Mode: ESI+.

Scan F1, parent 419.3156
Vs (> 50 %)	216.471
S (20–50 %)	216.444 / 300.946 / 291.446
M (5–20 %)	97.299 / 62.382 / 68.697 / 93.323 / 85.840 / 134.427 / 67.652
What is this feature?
Ion formula C26H43O4+; adduct and structure open. This scan alone may not settle the call. Some main peaks are unassigned, so the spectrum may be mixed. Observed at 0.5 min. Collision energy 40.

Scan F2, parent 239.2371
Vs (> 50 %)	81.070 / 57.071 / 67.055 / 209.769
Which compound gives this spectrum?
Ion formula C16H31O+; adduct and structure open. Estimated probability 1.00. The spectrum may be mixed. Observed at 0.5 min. Collision energy 40.
Peak assignments: 57.071 = C4H9+; 67.055 = C5H7+; 81.070 = C6H9+
Structure candidates for C16H32O2 [M+H-H2O]+, most likely first: 30% Palmitic acid, CCCCCCCCCCCCCCCC(=O)O; 70% something else

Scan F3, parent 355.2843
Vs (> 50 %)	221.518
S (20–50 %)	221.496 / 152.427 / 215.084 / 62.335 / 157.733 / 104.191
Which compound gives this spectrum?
Tentative composition C21H39O4+. This scan alone may not settle the call. Some main peaks are unassigned, so the spectrum may be mixed. Observed at 0.5 min. Collision energy 40.

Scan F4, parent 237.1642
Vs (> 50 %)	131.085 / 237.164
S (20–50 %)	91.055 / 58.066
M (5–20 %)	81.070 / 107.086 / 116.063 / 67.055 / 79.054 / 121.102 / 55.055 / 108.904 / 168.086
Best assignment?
Low-mass fragments fit 131.085 C10H11+, 107.086 C8H11+, 91.055 C7H7+, 81.070 C6H9+, 79.054 C6H7+, 67.055 C5H7+, 55.055 C4H7+. Commonly read as 91.055 (benzyl or tropylium), though other structures fit. Formula: undetermined. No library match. The spectrum may be mixed. Observed at 0.5 min. Collision energy 40.

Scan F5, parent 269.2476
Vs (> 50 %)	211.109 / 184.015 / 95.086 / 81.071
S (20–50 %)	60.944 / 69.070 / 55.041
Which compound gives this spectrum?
Tentative composition C17H33O2+. Some main peaks are unassigned, so the spectrum may be mixed. The spectrum may be mixed. Observed at 0.5 min. Collision energy 40.

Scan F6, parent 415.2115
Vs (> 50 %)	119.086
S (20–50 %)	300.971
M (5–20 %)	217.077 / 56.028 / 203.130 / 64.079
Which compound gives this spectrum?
Tentatively Schizandrin, COc1cc2c(c(OC)c1OC)-c1c(cc(OC)c(OC)c1OC)CC(C)(O)C(C)C2 (C24H32O7, [M+H-H2O]+). Estimated probability 0.53. Observed at 0.5 min. Collision energy 40.
Peak assignments: 119.086 = C9H11+
Structure candidates, most likely first: 53% Schizandrin, COc1cc2c(c(OC)c1OC)-c1c(cc(OC)c(OC)c1OC)CC(C)(O)C(C)C2 as [M+H-H2O]+; 4% Dimethyldibenzylidene sorbitol, Cc1ccc(C2OC3COC(c4ccc(C)c(C)c4)OC3C(C(O)CO)O2)cc1C as [M+H]+; 43% something else

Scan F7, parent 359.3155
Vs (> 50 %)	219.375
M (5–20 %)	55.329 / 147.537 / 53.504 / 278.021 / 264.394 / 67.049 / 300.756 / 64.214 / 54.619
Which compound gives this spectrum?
Tentative composition C21H43O4+. Another ion of the same compound would help confirm this. Some main peaks are unassigned, so the spectrum may be mixed. Observed at 0.5 min. Collision energy 40.

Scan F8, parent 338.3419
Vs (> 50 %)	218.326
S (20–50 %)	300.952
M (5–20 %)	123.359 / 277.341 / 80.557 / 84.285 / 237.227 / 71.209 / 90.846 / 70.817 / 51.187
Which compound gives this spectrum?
Ion formula C22H44NO+; adduct and structure open. This scan alone may not settle the call. Some main peaks are unassigned, so the spectrum may be mixed. Observed at 0.5 min. Collision energy 40.

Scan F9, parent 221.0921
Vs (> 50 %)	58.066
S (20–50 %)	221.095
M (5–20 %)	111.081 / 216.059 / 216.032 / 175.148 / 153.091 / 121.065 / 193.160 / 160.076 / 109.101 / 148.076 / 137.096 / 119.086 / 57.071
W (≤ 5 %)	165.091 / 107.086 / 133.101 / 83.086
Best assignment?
C11H13N2O3+; most likely C11H12N2O3 as [M+H]+. No structure assigned. Estimated probability 0.76. The spectrum may be mixed. Observed at 0.5 min. Collision energy 40.
Peak assignments: 57.071 = C4H9+; 58.066 = C3H8N+; 107.086 = C8H11+; 109.101 = C8H13+; 111.081 = C7H11O+; 119.086 = C9H11+; 121.065 = C8H9O+; 133.101 = C10H13+ loss of CN2O3; 137.096 = C9H13O+ loss of C2N2O2; 148.076 = C9H10NO+ loss of C2H3NO2; 153.091 = C9H13O2+ loss of C2N2O; 160.076 = C10H10NO+ loss of CH3NO2; 165.091 = C10H13O2+ loss of CN2O; 221.095 = C11H13N2O3+ precursor

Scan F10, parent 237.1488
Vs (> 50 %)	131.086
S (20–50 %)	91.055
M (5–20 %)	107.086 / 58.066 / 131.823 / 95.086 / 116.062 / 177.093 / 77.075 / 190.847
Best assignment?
Tentative composition C14H21O3+. Estimated probability 0.84. The spectrum may be mixed. Observed at 0.5 min. Collision energy 40.
Peak assignments: 91.055 = C7H7+; 95.086 = C7H11+; 107.086 = C8H11+; 116.062 = C9H8+•; 131.086 = C10H11+

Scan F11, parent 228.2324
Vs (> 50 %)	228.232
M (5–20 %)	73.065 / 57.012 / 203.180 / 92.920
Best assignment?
Tentative composition C14H30NO+. Observed at 0.5 min. Collision energy 40.

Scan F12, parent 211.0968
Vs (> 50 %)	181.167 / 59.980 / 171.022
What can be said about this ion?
Tentative composition C11H15O4+. Some main peaks are unassigned, so the spectrum may be mixed. The spectrum may be mixed. Observed at 0.5 min. Collision energy 40.

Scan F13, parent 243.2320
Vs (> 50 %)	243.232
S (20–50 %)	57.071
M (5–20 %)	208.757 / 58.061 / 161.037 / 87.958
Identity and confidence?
C15H31O2+; most likely C15H30O2 as [M+H]+. No structure assigned. Observed at 0.4 min. Collision energy 40.

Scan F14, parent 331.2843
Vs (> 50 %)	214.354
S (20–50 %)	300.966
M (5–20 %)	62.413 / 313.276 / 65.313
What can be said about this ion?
Tentative composition C19H39O4+. Some main peaks are unassigned, so the spectrum may be mixed. Observed at 0.5 min. Collision energy 40.

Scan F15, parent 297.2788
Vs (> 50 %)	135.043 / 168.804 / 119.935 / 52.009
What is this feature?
Tentative composition C19H37O2+. Some main peaks are unassigned, so the spectrum may be mixed. The spectrum may be mixed. Observed at 0.5 min. Collision energy 40.

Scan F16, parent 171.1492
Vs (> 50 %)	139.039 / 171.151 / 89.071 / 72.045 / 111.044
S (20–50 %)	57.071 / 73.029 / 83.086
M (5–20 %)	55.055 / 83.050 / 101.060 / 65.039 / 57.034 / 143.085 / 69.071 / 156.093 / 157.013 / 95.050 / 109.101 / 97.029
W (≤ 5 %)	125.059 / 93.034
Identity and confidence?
Tentative composition C9H19N2O+. Estimated probability 0.81. The spectrum may be mixed. Observed at 0.4 min. Collision energy 40.
Peak assignments: 55.055 = C4H7+; 57.034 = C3H5O+; 57.071 = C4H9+; 65.039 = C5H5+; 69.071 = C5H9+; 72.045 = C3H6NO+ loss of C6H13N; 83.050 = C5H7O+ loss of C4H12N2; 83.086 = C6H11+ loss of C3H8N2O; 89.071 = C3H9N2O+ loss of C6H10; 93.034 = C6H5O+ loss of C3H14N2; 109.101 = C8H13+ loss of CH6N2O; 171.151 = C9H19N2O+ precursor

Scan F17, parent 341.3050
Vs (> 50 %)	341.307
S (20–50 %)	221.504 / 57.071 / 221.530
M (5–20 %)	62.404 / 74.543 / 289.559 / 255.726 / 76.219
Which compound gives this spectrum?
Ion formula C21H41O3+; adduct and structure open. This scan alone may not settle the call. Some main peaks are unassigned, so the spectrum may be mixed. Observed at 0.4 min. Collision energy 40.

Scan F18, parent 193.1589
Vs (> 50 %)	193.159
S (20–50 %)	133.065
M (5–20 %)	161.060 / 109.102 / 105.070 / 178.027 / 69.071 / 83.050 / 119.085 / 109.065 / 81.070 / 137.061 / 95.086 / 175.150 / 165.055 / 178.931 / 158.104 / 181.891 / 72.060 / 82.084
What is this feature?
Ion formula C13H21O+; adduct and structure open. The spectrum may be mixed. Observed at 0.4 min. Collision energy 40.

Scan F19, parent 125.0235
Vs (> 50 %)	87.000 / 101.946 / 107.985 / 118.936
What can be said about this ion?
Reads as inorganic or metal-containing ion. Estimated probability 0.65. Observed at 0.4 min. Collision energy 40.

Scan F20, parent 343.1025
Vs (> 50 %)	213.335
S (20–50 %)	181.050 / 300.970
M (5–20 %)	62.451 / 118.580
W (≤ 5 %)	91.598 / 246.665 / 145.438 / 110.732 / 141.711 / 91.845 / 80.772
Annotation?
Tentative composition C15H19O9+. This scan alone may not settle the call. Some main peaks are unassigned, so the spectrum may be mixed. Observed at 0.5 min. Collision energy 40.

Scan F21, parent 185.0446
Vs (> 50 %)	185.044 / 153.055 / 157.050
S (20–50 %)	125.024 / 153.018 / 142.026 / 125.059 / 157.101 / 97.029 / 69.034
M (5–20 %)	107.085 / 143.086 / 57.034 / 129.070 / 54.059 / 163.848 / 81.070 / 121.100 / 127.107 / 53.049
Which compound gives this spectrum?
C8H9O5+; most likely C8H8O5 as [M+H]+. No structure assigned. Estimated probability 0.82. The spectrum may be mixed. Observed at 0.5 min. Collision energy 40.
Peak assignments: 57.034 = C3H5O+; 69.034 = C4H5O+; 97.029 = C5H5O2+ loss of C3H4O3; 125.024 = C6H5O3+ loss of C2H4O2; 142.026 = C6H6O4+•; 153.018 = C7H5O4+ loss of CH4O; 157.050 = C7H9O4+ loss of CO; 185.044 = C8H9O5+ precursor
Structure candidates for C8H8O5 [M+H]+, most likely first: 36% 2-hydroxy-3,5-dimethoxycyclohexa-2,5-diene-1,4-dione, COC1=CC(=O)C(O)=C(OC)C1=O; 6% COC1=C(C)C(=O)C(O)=C(O)C1=O; 4% Spinulosin, COC1=C(O)C(=O)C(C)=C(O)C1=O; 54% something else

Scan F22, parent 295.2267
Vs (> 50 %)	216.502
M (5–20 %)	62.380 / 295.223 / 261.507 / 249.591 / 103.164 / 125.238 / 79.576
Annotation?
Ion formula C18H31O3+; adduct and structure open. This scan alone may not settle the call. Some main peaks are unassigned, so the spectrum may be mixed. Observed at 0.5 min. Collision energy 40.

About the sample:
Sample origin: Triticum aestivum
Acquired on: Thermo Q Exactive HF-X Orbitrap
Run details: extract: 80% methanol; material: grain; strain: Zhengmai 7698; method: positive polarity, C18; sample source: wheat grains; cultivar: ZM7698
Dataset: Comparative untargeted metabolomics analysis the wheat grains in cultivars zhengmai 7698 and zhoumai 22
